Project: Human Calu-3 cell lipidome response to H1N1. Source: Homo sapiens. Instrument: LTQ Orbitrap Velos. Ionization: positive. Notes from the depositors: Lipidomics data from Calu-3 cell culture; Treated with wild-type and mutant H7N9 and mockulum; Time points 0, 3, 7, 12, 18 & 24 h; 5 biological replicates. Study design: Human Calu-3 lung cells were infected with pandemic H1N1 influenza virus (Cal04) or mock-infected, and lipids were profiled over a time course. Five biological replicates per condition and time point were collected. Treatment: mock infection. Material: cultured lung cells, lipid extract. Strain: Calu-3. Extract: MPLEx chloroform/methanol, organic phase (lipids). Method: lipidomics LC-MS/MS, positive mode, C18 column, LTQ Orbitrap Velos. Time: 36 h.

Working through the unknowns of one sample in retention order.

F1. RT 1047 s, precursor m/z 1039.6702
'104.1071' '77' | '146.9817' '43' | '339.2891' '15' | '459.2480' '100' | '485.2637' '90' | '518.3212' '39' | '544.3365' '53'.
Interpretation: A weak lead: LPC 18:2, C26H50NO7P, [2M+H]+. This ion alone may not settle the call.
Annotated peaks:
  339.2891: C21H39O3+
  104.1071: C5H14NO+

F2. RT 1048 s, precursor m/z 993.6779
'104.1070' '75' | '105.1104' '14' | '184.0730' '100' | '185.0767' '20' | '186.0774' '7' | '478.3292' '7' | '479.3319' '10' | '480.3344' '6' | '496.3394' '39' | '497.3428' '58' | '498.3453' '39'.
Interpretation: Tentative composition C48H101N2O14P2+. What was isolated is the M+2 isotope of that ion.

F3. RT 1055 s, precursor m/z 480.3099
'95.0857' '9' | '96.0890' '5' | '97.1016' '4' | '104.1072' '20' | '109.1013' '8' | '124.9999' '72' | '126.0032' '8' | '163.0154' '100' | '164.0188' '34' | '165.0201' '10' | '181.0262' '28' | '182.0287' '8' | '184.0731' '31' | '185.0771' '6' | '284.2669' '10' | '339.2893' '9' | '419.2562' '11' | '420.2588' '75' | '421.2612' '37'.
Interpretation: Tentative composition C23H47NO7P+. This scan alone may not settle the call.
Annotated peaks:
  419.2562: C21H40O6P+
  339.2893: C21H39O3+
  184.0731: C5H15NO4P+
  181.0262: C5H10O5P+
  163.0154: C5H8O4P+
  124.9999: C2H6O4P+
  109.1013: C8H13+
  104.1072: C5H14NO+
  97.1016: C7H13+
  95.0857: C7H11+

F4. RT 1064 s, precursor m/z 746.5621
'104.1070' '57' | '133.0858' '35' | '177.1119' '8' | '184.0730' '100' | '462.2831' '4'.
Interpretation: Fragments with one fitting formula: 133.0858 C6H13O3+, 104.1070 C5H14NO+. Often a marker: 133.0858 (polyethylene glycol unit), 104.1070 (choline); isomers are possible.

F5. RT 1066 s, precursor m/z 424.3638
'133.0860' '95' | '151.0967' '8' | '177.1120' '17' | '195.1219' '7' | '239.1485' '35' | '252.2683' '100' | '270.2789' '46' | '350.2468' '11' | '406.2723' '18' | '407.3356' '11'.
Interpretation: Ion formula C22H50NO6+; adduct and structure open.

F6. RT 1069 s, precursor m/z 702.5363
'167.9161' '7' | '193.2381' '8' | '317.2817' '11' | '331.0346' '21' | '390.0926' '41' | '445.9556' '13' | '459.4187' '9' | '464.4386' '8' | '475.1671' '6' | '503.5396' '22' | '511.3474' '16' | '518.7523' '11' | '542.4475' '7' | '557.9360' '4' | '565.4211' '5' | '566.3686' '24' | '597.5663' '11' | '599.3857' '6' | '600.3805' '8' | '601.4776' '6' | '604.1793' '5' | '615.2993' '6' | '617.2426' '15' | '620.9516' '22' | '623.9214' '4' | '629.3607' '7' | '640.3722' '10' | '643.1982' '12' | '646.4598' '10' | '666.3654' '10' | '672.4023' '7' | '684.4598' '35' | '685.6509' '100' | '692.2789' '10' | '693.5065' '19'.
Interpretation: Ion formula C35H76NO12+; adduct and structure open. This scan alone may not settle the call.

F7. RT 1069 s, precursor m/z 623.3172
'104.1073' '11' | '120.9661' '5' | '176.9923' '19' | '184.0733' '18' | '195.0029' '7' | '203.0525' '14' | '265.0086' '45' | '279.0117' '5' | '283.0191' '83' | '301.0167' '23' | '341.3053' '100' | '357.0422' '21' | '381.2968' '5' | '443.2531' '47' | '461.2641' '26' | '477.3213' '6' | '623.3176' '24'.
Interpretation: A weak lead: LPI 18:0, C27H53O12P, [M+Na]+.
Annotated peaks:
  623.3176: precursor
  461.2641: C21H43NaO7P+
  443.2531: C21H41NaO6P+
  381.2968: C21H42NaO4+
  341.3053: C21H41O3+
  283.0191: C6H13NaO9P+
  265.0086: C6H11NaO8P+
  203.0525: C6H12NaO6+
  195.0029: C3H9NaO6P+
  184.0733: C9H12O4+•
  176.9923: C3H7NaO5P+

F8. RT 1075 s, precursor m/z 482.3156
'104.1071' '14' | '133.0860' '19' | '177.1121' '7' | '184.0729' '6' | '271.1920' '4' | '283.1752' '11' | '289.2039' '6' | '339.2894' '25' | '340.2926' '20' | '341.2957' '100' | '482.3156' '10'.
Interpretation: Neutral losses: C2H8NO4P to 341.2957. Fragments with one fitting formula: 133.0860 C6H13O3+, 104.1071 C5H14NO+. Often a marker: 133.0860 (polyethylene glycol unit); isomers are possible.

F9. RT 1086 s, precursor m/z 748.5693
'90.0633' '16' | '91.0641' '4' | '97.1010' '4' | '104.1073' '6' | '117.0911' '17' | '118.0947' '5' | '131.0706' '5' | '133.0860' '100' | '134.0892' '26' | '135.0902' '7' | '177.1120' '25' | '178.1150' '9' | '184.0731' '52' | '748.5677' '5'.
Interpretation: Fragments with one fitting formula: 133.0860 C6H13O3+, 117.0911 C6H13O2+, 104.1073 C5H14NO+. Often a marker: 133.0860 (polyethylene glycol unit); isomers are possible.

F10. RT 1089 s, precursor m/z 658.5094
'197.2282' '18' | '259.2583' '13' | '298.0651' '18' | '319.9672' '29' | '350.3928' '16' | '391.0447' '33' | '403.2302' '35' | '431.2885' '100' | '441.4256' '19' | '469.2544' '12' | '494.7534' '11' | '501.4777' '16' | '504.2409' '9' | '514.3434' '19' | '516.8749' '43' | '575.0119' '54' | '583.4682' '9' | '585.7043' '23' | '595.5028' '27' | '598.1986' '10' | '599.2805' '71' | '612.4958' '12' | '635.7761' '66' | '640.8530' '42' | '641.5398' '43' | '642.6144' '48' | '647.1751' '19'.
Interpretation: Ion formula C33H72NO11+; adduct and structure open. This scan alone may not settle the call.

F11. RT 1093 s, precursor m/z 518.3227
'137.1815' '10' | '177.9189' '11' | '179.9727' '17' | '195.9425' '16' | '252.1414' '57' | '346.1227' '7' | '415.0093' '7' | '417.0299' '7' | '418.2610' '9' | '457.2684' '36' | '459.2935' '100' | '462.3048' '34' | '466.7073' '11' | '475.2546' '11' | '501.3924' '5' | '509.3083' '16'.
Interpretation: Ion formula C24H50NNaO7P+; adduct and structure open. This scan alone may not settle the call. Much of the strong signal is not assigned to this ion.

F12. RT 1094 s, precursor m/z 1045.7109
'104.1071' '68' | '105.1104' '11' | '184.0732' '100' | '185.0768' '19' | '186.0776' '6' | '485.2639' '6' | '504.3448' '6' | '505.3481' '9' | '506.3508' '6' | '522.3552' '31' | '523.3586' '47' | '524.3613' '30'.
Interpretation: Ion formula C52H105N2O14P2+; adduct and structure open. What was isolated is the M+2 isotope of that ion.

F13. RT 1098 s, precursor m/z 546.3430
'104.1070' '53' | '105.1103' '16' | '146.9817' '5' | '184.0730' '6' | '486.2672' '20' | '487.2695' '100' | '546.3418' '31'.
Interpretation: Neutral losses: C3H9N to 487.2695. Fragments with one fitting formula: 104.1070 C5H14NO+. Often a marker: 104.1070 (choline); isomers are possible.

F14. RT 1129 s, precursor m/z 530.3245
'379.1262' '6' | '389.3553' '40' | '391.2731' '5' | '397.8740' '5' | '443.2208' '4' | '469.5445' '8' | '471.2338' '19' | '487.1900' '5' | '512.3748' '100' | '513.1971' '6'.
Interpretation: Ion formula C27H49NO7P+; adduct and structure open. This scan alone may not settle the call.

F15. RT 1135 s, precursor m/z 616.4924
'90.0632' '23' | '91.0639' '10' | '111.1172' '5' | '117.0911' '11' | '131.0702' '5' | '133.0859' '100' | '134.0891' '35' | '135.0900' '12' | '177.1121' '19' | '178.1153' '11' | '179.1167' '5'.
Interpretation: Fragments with one fitting formula: 133.0859 C6H13O3+, 117.0911 C6H13O2+. Often a marker: 133.0859 (polyethylene glycol unit); isomers are possible.

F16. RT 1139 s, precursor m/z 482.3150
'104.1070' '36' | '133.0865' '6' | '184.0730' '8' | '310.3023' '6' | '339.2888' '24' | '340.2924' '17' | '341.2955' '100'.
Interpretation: Neutral losses: C2H8NO4P to 341.2955. Fragments with one fitting formula: 133.0865 C6H13O3+, 104.1070 C5H14NO+. Often a marker: 104.1070 (choline); isomers are possible.
